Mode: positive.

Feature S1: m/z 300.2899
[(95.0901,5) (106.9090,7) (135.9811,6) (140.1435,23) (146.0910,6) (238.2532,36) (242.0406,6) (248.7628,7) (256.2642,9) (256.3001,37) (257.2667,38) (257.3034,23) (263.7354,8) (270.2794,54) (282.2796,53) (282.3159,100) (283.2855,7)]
Tentative composition C18H38NO2+. Elutes at 1760 s.
Ranked candidates for C18H37NO2 [M+H]+: 2-[2-hydroxyethyl(tetradec-1-enyl)amino]ethanol, CCCCCCCCCCCCC=CN(CCO)CCO, p=0.14; not listed, p=0.86
Peak formulas, by exact mass: m/z 140.1435 C9H18N+ (loss of C9H20O2); m/z 238.2532 C16H32N+ (loss of C2H6O2); m/z 256.2642 C16H34NO+ (loss of C2H4O); m/z 256.3001 C17H38N+ (loss of CO2); m/z 270.2794 C17H36NO+ (loss of CH2O); m/z 282.2796 C18H36NO+ (loss of H2O)

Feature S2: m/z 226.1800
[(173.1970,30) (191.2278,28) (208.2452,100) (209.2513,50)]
Ion formula C13H24NO2+; adduct and structure open. This scan alone may not settle the call. Much of the strong signal is not assigned to this ion. Elutes at 1763 s.

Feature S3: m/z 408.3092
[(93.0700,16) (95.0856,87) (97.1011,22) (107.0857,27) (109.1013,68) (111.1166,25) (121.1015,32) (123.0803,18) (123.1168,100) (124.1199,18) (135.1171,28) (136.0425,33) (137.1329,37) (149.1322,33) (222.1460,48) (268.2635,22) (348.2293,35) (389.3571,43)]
Tentative composition C24H42NO4+. This scan alone may not settle the call. Elutes at 1764 s.
Ranked candidates for C24H38O4 [M+NH4]+: Dioctyl Phthalate, CCCCCCCCOC(=O)c1ccccc1C(=O)OCCCCCCCC, p=0.13; not listed, p=0.87
Peak formulas, by exact mass: m/z 93.0700 C7H9+; m/z 95.0856 C7H11+; m/z 97.1011 C7H13+; m/z 107.0857 C8H11+; m/z 109.1013 C8H13+; m/z 111.1166 C8H15+; m/z 121.1015 C9H13+; m/z 123.0803 C8H11O+; m/z 123.1168 C9H15+; m/z 135.1171 C10H15+; m/z 137.1329 C10H17+; m/z 149.1322 C11H17+; m/z 268.2635 C17H34NO+ (loss of C7H8O3); m/z 348.2293 C21H32O4+•

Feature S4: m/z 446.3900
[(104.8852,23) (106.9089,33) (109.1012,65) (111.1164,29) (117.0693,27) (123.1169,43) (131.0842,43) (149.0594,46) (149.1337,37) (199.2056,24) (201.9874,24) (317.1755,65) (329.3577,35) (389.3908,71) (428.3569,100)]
Low-mass fragments fit 123.1169 C9H15+, 117.0693 C9H9+, 111.1164 C8H15+, 109.1012 C8H13+. Elutes at 1768 s.

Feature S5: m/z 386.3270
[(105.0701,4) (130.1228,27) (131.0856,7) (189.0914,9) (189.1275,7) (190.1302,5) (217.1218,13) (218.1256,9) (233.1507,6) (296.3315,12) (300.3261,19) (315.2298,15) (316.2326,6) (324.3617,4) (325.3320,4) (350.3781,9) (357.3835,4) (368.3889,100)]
Ion formula C22H44NO4+; adduct and structure open. This scan alone may not settle the call. Elutes at 1769 s.

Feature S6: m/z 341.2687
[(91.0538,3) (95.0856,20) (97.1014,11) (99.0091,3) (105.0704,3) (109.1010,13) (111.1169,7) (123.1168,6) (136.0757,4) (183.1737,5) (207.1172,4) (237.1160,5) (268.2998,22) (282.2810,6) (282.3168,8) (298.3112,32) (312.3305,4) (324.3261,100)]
Tentative composition C20H37O4+. This ion alone may not settle the call. Much of the strong signal is not assigned to this ion. Elutes at 1771 s.

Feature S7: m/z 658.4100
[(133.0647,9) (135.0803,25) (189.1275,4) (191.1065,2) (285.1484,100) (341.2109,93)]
Likely formula C41H52O6 ([M+NH4]+, ion C41H56NO6+). Likely class: Benzene and substituted derivatives. Elutes at 1773 s.
Ranked candidates for C41H52O6 [M+NH4]+: CC(C)(C)c1ccc(OCC(O)COc2ccc(C(C)(C)c3ccc(OCC(O)COc4ccc(C(C)(C)C)cc4)cc3)cc2)cc1 (in silico), p=0.22; not listed, p=0.78
Peak formulas, by exact mass: m/z 133.0647 C9H9O+; m/z 135.0803 C9H11O+; m/z 285.1484 C18H21O3+; m/z 341.2109 C22H29O3+

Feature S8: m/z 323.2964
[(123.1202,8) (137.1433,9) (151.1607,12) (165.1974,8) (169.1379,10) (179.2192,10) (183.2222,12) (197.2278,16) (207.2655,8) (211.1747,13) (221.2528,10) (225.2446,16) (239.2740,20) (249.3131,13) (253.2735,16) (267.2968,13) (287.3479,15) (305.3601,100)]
Ion formula C21H39O2+; adduct and structure open. This scan alone may not settle the call. Much of the strong signal is not assigned to this ion. Elutes at 1776 s.

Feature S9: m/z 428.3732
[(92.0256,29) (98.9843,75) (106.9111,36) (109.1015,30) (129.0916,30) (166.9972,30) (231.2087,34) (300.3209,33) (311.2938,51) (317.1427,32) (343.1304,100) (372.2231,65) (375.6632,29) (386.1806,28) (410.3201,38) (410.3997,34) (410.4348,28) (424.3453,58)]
Tentative composition C25H50NO4+. Elutes at 1782 s.

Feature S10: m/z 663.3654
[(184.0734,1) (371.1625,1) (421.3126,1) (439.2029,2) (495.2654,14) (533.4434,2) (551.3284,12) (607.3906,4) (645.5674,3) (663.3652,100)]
Tentative composition C41H52NaO6+. This ion alone may not settle the call. Elutes at 1783 s.

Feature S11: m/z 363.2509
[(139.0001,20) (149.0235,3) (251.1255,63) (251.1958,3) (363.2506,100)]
[M+Na]+ of C20H36O4, probably Bis(2-ethylhexyl), CCCCC(CC)COC(=O)C=CC(=O)OCC(CC)CCCC. Likely class: Fatty Acyls. Elutes at 1785 s.
Ranked candidates for C20H36O4 [M+Na]+: Bis(2-ethylhexyl), CCCCC(CC)COC(=O)C=CC(=O)OCC(CC)CCCC, p=0.76; 2-Butenedioic acid (2Z)-, dioctyl ester, CCCCCCCCOC(=O)C=CC(=O)OCCCCCCCC, p=0.07; bis(6-methylheptyl) (Z)-but-2-enedioate, CC(C)CCCCCOC(=O)C=CC(=O)OCCCCCC(C)C, p=0.03; not listed, p=0.14
Peak formulas, by exact mass: m/z 139.0001 C4H4NaO4+; m/z 251.1255 C12H20NaO4+ (loss of C8H16); m/z 363.2506 C20H36NaO4+ (precursor)

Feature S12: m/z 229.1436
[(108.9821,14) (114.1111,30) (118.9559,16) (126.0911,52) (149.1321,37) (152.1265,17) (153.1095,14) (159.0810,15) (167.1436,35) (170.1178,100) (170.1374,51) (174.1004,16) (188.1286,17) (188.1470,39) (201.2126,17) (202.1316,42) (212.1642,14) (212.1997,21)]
Tentative composition C12H21O4+. This scan alone may not settle the call. Elutes at 1788 s.

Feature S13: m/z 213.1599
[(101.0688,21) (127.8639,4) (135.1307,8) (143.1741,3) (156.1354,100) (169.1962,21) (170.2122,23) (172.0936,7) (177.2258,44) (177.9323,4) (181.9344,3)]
Tentative composition C11H21N2O2+. Much of the strong signal is not assigned to this ion. Elutes at 1790 s.

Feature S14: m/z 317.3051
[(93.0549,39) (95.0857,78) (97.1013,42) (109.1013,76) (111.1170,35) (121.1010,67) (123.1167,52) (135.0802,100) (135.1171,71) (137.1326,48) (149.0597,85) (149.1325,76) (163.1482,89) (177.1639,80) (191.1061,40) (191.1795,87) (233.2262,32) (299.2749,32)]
Tentative composition C19H41O3+. This scan alone may not settle the call. Elutes at 1792 s.
Peak formulas, by exact mass: m/z 93.0549 C3H9O3+; m/z 95.0857 C7H11+; m/z 97.1013 C7H13+; m/z 109.1013 C8H13+; m/z 111.1170 C8H15+; m/z 121.1010 C9H13+ (loss of C10H28O3); m/z 123.1167 C9H15+ (loss of C10H26O3); m/z 135.1171 C10H15+ (loss of C9H26O3); m/z 137.1326 C10H17+ (loss of C9H24O3); m/z 149.1325 C11H17+ (loss of C8H24O3); m/z 163.1482 C12H19+ (loss of C7H22O3); m/z 233.2262 C17H29+ (loss of C2H12O3)

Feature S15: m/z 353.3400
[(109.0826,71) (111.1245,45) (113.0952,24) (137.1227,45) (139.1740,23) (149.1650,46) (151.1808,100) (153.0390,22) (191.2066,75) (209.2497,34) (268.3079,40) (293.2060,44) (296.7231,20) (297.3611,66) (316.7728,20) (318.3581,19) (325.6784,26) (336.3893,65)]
Ion formula C23H45O2+; adduct and structure open. This scan alone may not settle the call. Much of the strong signal is not assigned to this ion. Elutes at 1795 s.

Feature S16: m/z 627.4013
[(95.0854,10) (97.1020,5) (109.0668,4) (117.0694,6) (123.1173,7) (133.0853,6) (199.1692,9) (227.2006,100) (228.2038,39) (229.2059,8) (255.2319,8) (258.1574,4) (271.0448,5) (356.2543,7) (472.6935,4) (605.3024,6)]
Low-mass fragments fit 123.1173 C9H15+, 117.0694 C9H9+, 95.0854 C7H11+. Elutes at 1800 s.

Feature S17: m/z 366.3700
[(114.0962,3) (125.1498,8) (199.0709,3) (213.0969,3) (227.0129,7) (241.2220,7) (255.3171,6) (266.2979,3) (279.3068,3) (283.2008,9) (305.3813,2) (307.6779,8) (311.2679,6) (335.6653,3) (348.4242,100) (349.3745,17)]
Ion formula C24H48NO+; adduct and structure open. This scan alone may not settle the call. Much of the strong signal is not assigned to this ion. Elutes at 1807 s.

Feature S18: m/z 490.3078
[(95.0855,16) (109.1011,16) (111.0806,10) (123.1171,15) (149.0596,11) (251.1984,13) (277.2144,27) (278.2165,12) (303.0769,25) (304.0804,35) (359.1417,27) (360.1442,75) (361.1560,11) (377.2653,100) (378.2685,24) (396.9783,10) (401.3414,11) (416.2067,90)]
Low-mass fragments fit 123.1171 C9H15+, 109.1011 C8H13+, 95.0855 C7H11+. Elutes at 1810 s.

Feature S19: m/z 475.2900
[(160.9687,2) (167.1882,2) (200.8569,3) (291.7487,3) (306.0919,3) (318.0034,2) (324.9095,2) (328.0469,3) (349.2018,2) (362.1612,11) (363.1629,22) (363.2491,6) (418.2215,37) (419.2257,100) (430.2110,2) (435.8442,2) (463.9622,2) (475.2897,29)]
Ranked ion formulas (unconfirmed): C24H43O9+ (44% of fragment height). Elutes at 1819 s.

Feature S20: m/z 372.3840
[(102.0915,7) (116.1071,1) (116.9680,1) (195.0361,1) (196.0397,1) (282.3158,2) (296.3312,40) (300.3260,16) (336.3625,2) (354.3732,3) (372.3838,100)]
Likely formula C23H49NO2 ([M+H]+, ion C23H50NO2+). Elutes at 1820 s.
Peak formulas, by exact mass: m/z 102.0915 C5H12NO+; m/z 282.3158 C19H40N+ (loss of C4H10O2); m/z 296.3312 C20H42N+ (loss of C3H8O2); m/z 300.3260 C19H42NO+ (loss of C4H8O); m/z 336.3625 C23H46N+ (loss of 2 H2O); m/z 354.3732 C23H48NO+ (loss of H2O); m/z 372.3838 C23H50NO2+ (precursor)

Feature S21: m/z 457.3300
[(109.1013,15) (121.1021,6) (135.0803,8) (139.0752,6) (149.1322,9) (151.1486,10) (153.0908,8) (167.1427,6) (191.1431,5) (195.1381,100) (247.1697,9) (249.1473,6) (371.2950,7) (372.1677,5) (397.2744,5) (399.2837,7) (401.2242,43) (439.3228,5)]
Tentative composition C29H45O4+. This scan alone may not settle the call. Elutes at 1833 s.
Peak formulas, by exact mass: m/z 109.1013 C8H13+; m/z 121.1021 C9H13+; m/z 135.0803 C9H11O+; m/z 139.0752 C8H11O2+; m/z 149.1322 C11H17+; m/z 151.1486 C11H19+; m/z 153.0908 C9H13O2+; m/z 167.1427 C11H19O+; m/z 191.1431 C13H19O+; m/z 195.1381 C12H19O2+; m/z 247.1697 C16H23O2+; m/z 249.1473 C15H21O3+; m/z 371.2950 C25H39O2+ (loss of C4H6O2); m/z 397.2744 C26H37O3+ (loss of C3H8O); m/z 439.3228 C29H43O3+ (loss of H2O)

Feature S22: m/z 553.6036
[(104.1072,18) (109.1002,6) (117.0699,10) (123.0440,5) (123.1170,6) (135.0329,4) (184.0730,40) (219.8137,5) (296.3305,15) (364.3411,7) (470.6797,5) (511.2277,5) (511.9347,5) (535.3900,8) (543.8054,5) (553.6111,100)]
Low-mass fragments fit 123.1170 C9H15+, 117.0699 C9H9+, 104.1072 C5H14NO+. Possible markers: 104.1072 (choline). Elutes at 1842 s.

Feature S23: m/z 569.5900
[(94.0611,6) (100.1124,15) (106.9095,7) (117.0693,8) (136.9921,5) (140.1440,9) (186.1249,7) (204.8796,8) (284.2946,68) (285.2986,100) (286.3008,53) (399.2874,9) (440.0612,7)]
Possibly a dimer of the ion at 285.2986. Low-mass fragments fit 140.1440 C9H18N+, 117.0693 C9H9+, 100.1124 C6H14N+. Elutes at 1843 s.

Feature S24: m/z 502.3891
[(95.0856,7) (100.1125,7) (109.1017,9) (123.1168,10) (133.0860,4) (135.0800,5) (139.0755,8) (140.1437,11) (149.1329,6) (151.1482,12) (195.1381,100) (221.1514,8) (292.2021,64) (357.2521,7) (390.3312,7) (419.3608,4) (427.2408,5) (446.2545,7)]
Ranked ion formulas (unconfirmed): C31H52NO4+ (74% of fragment height). Assuming C31H52NO4+: assigned ions: 195.1381 C12H19O2+, 151.1482 C11H19+, 149.1329 C11H17+, 140.1437 C9H18N+, 139.0755 C8H11O2+, 135.0800 C9H11O+, 123.1168 C9H15+, 109.1017 C8H13+, 100.1125 C6H14N+, 95.0856 C7H11+. Elutes at 1849 s.

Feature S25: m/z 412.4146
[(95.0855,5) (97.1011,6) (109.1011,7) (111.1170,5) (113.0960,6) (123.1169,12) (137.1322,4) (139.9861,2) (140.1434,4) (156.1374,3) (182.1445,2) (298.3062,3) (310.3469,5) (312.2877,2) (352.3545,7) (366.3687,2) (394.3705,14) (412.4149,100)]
Tentative composition C26H54NO2+. Elutes at 1851 s.
Ranked candidates for C26H53NO2 [M+H]+: 2-(icosylamino)-4-methylpentanoic acid, CCCCCCCCCCCCCCCCCCCCNC(CC(C)C)C(=O)O, p=0.24; CCCCCCCCCCCCCCCCCCCCNC(C(=O)O)C(C)CC, p=0.09; not listed, p=0.67
Peak formulas, by exact mass: m/z 95.0855 C7H11+; m/z 97.1011 C7H13+; m/z 109.1011 C8H13+; m/z 111.1170 C8H15+; m/z 113.0960 C7H13O+; m/z 123.1169 C9H15+; m/z 137.1322 C10H17+; m/z 140.1434 C9H18N+; m/z 156.1374 C9H18NO+; m/z 310.3469 C21H44N+ (loss of C5H10O2); m/z 312.2877 C19H38NO2+ (loss of C7H16); m/z 412.4149 C26H54NO2+ (precursor)

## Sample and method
Source: Homo sapiens
Mass spectrometer: LTQ Orbitrap Velos
Preparation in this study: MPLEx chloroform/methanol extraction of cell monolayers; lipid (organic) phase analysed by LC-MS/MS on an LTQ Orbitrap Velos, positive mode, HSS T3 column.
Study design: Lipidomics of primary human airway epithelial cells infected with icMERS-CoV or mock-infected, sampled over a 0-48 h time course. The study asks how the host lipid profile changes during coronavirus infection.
Sample: treatment: mock infection; method: lipidomics LC-MS/MS positive mode, HSS T3 column, LTQ Orbitrap Velos; time: 48 h; material: primary human airway epithelial cells
Data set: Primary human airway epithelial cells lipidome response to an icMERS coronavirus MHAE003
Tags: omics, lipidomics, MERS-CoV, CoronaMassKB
